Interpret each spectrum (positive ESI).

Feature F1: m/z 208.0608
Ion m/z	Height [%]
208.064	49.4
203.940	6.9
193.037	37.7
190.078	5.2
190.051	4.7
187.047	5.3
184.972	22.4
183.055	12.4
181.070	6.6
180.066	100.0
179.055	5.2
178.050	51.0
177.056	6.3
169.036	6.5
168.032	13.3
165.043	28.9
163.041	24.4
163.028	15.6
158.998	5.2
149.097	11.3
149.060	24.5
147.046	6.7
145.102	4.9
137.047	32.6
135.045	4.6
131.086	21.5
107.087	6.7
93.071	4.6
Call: Tentative composition C10H10NO4+. (p = 0.64). Observed at 61 s.
Peak formulas, by exact mass: 93.071: C7H9+; 135.045: C8H7O2+ (loss of C2H3NO2); 137.047: C7H7NO2+•; 149.060: C9H9O2+ (loss of CHNO2); 165.043: C8H7NO3+•; 178.050: C9H8NO3+ (loss of CH2O); 180.066: C9H10NO3+ (loss of CO); 193.037: C9H7NO4+•

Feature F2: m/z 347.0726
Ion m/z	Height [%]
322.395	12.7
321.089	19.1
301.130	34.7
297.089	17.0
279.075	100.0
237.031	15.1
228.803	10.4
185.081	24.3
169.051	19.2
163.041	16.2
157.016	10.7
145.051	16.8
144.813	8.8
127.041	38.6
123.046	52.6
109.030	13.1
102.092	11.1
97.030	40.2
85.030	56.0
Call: Fragments with one fitting formula: 169.051 C9H5N4+, 145.051 C7H5N4+, 102.092 C5H12NO+. Observed at 61 s.

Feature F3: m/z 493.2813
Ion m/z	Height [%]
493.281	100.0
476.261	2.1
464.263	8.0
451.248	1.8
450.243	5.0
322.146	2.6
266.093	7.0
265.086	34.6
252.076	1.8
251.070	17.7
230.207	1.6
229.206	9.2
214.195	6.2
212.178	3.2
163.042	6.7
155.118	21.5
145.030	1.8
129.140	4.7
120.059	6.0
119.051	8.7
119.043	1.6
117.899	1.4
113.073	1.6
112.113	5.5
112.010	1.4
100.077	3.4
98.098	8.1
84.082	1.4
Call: [M+H]+ of C28H36N4O4; a weak lead is O=C1C2c3cc(ccc3OC2c2ccc(O)cc2)C2CC(O)=NCCCN1CCCCNCCCN2 or something close to it. Likely class: 2-arylbenzofuran flavonoids. A better scan would help confirm this. (p = 0.51). Observed at 62 s.
Candidates for C28H36N4O4 [M+H]+, with the chance of each: O=C1C2c3cc(ccc3OC2c2ccc(O)cc2)C2CC(O)=NCCCN1CCCCNCCCN2 (30%); O=C1CC2NCCCCNCCCN(CCCN1)C(=O)C1c3cc2ccc3OC1c1ccc(O)cc1 (7%); O=C1CC2NCCCNCCCCN(CCCN1)C(=O)C=Cc1ccc(O)c(c1)Oc1ccc2cc1 (6%); O=C1CC2NCCCNCCCCN(CCCN1)C(=O)C1c3c(cccc32)OC1c1ccc(O)cc1 (5%); other (52%)
Peak formulas, by exact mass: 100.077: C5H10NO+; 129.140: C7H17N2+; 155.118: C8H15N2O+; 251.070: C16H11O3+; 265.086: C17H13O3+; 266.093: C15H12N3O2+; 322.146: C20H20NO3+; 493.281: C28H37N4O4+ precursor

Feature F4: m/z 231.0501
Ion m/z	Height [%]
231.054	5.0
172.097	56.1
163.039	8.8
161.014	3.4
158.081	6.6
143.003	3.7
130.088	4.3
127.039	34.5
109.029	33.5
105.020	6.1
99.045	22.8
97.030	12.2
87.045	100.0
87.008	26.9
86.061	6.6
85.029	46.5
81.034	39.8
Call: Tentative composition C9H11O7+. May be an in-source fragment. (p = 0.66). Observed at 65 s.
Peak formulas, by exact mass: 81.034: C5H5O+; 85.029: C4H5O2+; 87.008: C3H3O3+; 87.045: C4H7O2+; 99.045: C5H7O2+; 109.029: C6H5O2+; 127.039: C6H7O3+

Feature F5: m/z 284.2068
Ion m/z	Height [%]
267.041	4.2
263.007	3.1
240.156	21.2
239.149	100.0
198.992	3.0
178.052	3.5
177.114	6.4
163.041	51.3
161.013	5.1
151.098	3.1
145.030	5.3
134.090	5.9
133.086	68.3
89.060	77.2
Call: [M+NH4]+ of C12H26O6; best candidate, uncertain: 3,6,9,12,15-Pentaoxaheptadecan-1-ol, CCOCCOCCOCCOCCOCCO. Likely class: Organooxygen compounds. A better scan would help confirm this. (p = 0.50). Observed at 65 s.
Candidates for C12H26O6 [M+NH4]+, with the chance of each: 3,6,9,12,15-Pentaoxaheptadecan-1-ol, CCOCCOCCOCCOCCOCCO (50%); other (50%)
Peak formulas, by exact mass: 89.060: C4H9O2+; 133.086: C6H13O3+; 239.149: C10H23O6+ (loss of C2H7N)

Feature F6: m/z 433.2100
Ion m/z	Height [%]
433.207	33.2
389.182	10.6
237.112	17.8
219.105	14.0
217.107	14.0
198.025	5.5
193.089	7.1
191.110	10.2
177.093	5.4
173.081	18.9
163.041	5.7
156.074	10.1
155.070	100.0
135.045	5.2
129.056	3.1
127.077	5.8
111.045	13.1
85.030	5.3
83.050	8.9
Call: Fragments with one fitting formula: 155.070 C8H11O3+, 111.045 C6H7O2+, 83.050 C5H7O+. Observed at 67 s.

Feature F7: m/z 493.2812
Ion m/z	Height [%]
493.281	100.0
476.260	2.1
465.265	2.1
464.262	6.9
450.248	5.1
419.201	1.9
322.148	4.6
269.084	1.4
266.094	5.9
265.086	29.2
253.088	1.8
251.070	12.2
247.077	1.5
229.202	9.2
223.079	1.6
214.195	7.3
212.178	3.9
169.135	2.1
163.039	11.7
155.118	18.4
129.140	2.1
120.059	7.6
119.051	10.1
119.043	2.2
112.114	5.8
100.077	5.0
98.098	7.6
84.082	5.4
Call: [M+H]+ of C28H36N4O4; a weak lead is O=C1C2c3cc(ccc3OC2c2ccc(O)cc2)C2CC(O)=NCCCN1CCCCNCCCN2 or something close to it. A better scan would help confirm this. (p = 0.50). Observed at 67 s.
Candidates for C28H36N4O4 [M+H]+, with the chance of each: O=C1C2c3cc(ccc3OC2c2ccc(O)cc2)C2CC(O)=NCCCN1CCCCNCCCN2 (30%); O=C1CC2NCCCCNCCCN(CCCN1)C(=O)C1c3cc2ccc3OC1c1ccc(O)cc1 (7%); O=C1CC2NCCCNCCCCN(CCCN1)C(=O)C=Cc1ccc(O)c(c1)Oc1ccc2cc1 (6%); O=C1CC2NCCCNCCCCN(CCCN1)C(=O)C1c3c(cccc32)OC1c1ccc(O)cc1 (5%); other (52%)
Peak formulas, by exact mass: 155.118: C8H15N2O+; 163.039: C9H7O3+; 229.202: C11H25N4O+; 251.070: C16H11O3+; 265.086: C17H13O3+; 266.094: C17H14O3+•; 493.281: C28H37N4O4+ precursor

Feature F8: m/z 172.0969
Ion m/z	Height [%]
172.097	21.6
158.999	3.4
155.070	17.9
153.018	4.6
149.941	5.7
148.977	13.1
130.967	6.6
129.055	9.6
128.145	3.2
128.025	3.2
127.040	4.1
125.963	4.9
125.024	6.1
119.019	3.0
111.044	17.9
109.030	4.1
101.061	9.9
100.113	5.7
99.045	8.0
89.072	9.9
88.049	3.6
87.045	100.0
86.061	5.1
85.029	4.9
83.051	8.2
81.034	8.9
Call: Tentative composition C8H14NO3+. (p = 0.80). Observed at 68 s.
Peak formulas, by exact mass: 81.034: C5H5O+ (loss of C3H9NO2); 85.029: C4H5O2+ (loss of C4H9NO); 87.045: C4H7O2+ (loss of C4H7NO); 99.045: C5H7O2+ (loss of C3H7NO); 100.113: C6H14N+ (loss of C2O3); 111.044: C6H7O2+ (loss of C2H7NO); 129.055: C6H9O3+ (loss of C2H5N); 155.070: C8H11O3+ (loss of NH3); 172.097: C8H14NO3+ precursor

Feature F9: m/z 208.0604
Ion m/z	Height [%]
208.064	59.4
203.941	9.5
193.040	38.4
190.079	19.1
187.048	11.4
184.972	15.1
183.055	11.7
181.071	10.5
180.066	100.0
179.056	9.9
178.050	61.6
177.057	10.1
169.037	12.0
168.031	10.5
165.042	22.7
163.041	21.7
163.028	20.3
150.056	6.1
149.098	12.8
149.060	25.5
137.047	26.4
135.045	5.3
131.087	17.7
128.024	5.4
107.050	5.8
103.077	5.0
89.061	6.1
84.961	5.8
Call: Mass differences fit CO to 180.066, CH2O to 178.050. Observed at 68 s.

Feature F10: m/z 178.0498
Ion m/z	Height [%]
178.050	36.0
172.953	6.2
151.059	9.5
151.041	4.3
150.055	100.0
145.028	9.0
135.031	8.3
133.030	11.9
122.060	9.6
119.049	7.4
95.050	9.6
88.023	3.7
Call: Composition C9H8NO3+; not identified further. A better scan would help confirm this. (p = 0.94). Observed at 69 s.
Candidates, with the chance of each: 5-Methoxyisatin, COc1ccc2c(c1)C(=O)C(=O)N2 as [M+H]+ (9%); 2-Hydroxy-7-methoxy-2H-1,4-benzoxazin-3(4H)-one, COc1ccc2c(c1)OC(O)C(=O)N2 as [M+H-H2O]+ (3%); other (88%)
Peak formulas, by exact mass: 95.050: C6H7O+ (loss of C3HNO2); 119.049: C8H7O+ (loss of CHNO2); 122.060: C7H8NO+ (loss of C2O2); 150.055: C8H8NO2+ (loss of CO); 178.050: C9H8NO3+ precursor

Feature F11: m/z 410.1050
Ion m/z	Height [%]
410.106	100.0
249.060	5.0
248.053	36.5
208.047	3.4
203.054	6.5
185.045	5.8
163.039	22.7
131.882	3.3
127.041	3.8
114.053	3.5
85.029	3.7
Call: Tentative composition C16H21NNaO10+. (p = 0.66). Observed at 70 s.
Peak formulas, by exact mass: 85.029: C4H5O2+; 114.053: C3H9NNaO2+; 163.039: C9H7O3+; 185.045: C8H9O5+; 203.054: C8H11O6+; 248.053: C10H11NNaO5+; 410.106: C16H21NNaO10+ precursor

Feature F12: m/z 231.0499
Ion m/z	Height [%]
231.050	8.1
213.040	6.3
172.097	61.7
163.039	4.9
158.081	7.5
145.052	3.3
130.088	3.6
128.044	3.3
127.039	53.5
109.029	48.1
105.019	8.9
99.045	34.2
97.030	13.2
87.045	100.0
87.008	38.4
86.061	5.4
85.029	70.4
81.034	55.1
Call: Tentative composition C9H11O7+. (p = 0.66). Observed at 71 s.
Candidates for C9H14O9 [M+H-2H2O]+, with the chance of each: O=C(O)CC(=O)OCC1OC(O)C(O)C(O)C1O (43%); other (57%)
Peak formulas, by exact mass: 81.034: C5H5O+; 85.029: C4H5O2+; 87.008: C3H3O3+; 87.045: C4H7O2+; 99.045: C5H7O2+; 105.019: C3H5O4+; 109.029: C6H5O2+; 127.039: C6H7O3+; 213.040: C9H9O6+ (loss of H2O); 231.050: C9H11O7+ precursor

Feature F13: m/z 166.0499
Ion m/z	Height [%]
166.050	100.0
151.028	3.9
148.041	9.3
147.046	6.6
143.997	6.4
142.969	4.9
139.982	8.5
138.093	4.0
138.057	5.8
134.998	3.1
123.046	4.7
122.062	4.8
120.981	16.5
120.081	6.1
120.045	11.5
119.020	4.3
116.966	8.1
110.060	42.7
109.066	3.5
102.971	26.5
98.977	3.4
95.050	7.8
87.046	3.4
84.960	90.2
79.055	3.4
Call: Composition C8H8NO3+; not identified further. May be an in-source fragment. Observed at 71 s.

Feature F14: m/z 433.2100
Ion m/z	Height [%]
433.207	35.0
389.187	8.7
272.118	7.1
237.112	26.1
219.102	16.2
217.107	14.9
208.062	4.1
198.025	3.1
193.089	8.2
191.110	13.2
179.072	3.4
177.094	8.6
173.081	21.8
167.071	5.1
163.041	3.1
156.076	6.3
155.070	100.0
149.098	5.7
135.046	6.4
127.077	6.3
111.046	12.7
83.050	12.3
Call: Fragments with one fitting formula: 155.070 C8H11O3+, 83.050 C5H7O+. Observed at 73 s.

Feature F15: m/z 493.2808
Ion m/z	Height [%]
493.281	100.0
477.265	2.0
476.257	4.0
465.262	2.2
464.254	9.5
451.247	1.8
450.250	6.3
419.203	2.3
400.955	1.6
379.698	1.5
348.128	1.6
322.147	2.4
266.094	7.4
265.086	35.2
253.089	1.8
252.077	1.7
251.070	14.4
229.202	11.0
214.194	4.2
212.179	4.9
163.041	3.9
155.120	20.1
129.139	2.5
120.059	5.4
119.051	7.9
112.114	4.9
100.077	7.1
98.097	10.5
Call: [M+H]+ of C28H36N4O4; a weak lead is O=C1C2c3cc(ccc3OC2c2ccc(O)cc2)C2CC(O)=NCCCN1CCCCNCCCN2 or something close to it. (p = 0.51). Observed at 73 s.
Candidates for C28H36N4O4 [M+H]+, with the chance of each: O=C1C2c3cc(ccc3OC2c2ccc(O)cc2)C2CC(O)=NCCCN1CCCCNCCCN2 (35%); O=C1CC2NCCCNCCCCN(CCCN1)C(=O)C=Cc1ccc(O)c(c1)Oc1ccc2cc1 (12%); O=C1CC2NCCCNCCCCN(CCCN1)C(=O)C1c3c(cccc32)OC1c1ccc(O)cc1 (11%); O=C1CC2NCCCCNCCCN(CCCN1)C(=O)C1c3cc2ccc3OC1c1ccc(O)cc1 (6%); other (36%)
Peak formulas, by exact mass: 98.097: C6H12N+; 129.139: C7H17N2+; 229.202: C11H25N4O+; 251.070: C16H11O3+; 252.077: C14H10N3O2+; 265.086: C17H13O3+; 464.254: C27H34N3O4+ (loss of CH3N); 476.257: C28H34N3O4+ (loss of NH3); 493.281: C28H37N4O4+ precursor

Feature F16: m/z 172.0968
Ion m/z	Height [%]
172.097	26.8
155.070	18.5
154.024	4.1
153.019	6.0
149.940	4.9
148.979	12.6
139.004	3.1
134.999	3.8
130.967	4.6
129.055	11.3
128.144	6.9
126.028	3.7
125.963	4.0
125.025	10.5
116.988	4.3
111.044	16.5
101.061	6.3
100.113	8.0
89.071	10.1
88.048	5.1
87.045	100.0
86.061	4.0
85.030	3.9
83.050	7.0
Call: Tentative composition C8H14NO3+. A better scan would help confirm this. (p = 0.78). Observed at 73 s.
Peak formulas, by exact mass: 83.050: C5H7O+ (loss of C3H7NO2); 87.045: C4H7O2+ (loss of C4H7NO); 100.113: C6H14N+ (loss of C2O3); 111.044: C6H7O2+ (loss of C2H7NO); 129.055: C6H9O3+ (loss of C2H5N); 155.070: C8H11O3+ (loss of NH3); 172.097: C8H14NO3+ precursor

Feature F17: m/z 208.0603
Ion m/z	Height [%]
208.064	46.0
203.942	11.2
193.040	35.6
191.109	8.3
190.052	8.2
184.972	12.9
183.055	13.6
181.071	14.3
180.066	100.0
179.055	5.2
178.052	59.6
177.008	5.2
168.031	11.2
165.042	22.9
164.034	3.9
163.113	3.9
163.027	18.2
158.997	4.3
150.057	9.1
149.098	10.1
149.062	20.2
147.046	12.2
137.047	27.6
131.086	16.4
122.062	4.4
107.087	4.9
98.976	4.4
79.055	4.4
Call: Tentative composition C10H10NO4+. Observed at 74 s.

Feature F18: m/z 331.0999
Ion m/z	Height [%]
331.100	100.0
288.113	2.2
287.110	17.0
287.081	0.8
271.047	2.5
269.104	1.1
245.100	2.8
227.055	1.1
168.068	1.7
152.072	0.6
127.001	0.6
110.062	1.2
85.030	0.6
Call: Tentative composition C12H20NaO9+. (p = 0.64). Observed at 74 s.
Peak formulas, by exact mass: 227.055: C10H11O6+; 245.100: C9H18NaO6+ (loss of C3H2O3); 287.110: C11H20NaO7+ (loss of CO2); 331.100: C12H20NaO9+ precursor

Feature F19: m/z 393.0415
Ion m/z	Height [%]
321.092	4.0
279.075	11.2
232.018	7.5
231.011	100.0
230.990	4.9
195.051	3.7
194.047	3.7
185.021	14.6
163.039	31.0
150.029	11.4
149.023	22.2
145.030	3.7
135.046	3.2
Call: [M+Na]+ of C15H14O11; best candidate, uncertain: 2-O-Caffeoylhydroxycitric acid, O=C(O)CC(O)(C(=O)O)C(OC(=O)C=Cc1ccc(O)c(O)c1)C(=O)O. (p = 0.58). Observed at 74 s.
Candidates for C15H14O11 [M+Na]+, with the chance of each: 2-O-Caffeoylhydroxycitric acid, O=C(O)CC(O)(C(=O)O)C(OC(=O)C=Cc1ccc(O)c(O)c1)C(=O)O (58%); other (42%)
Peak formulas, by exact mass: 149.023: C8H5O3+; 163.039: C9H7O3+; 185.021: C9H6NaO3+; 231.011: C6H8NaO8+

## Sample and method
Sample origin: Zea mays
Instrument: Q-Exactive
Health: infected
Method: Q-Exactive LC-MS/MS
Project: 3D-Maize I
Tags: Maize, Metabolomics, LC-MS/MS
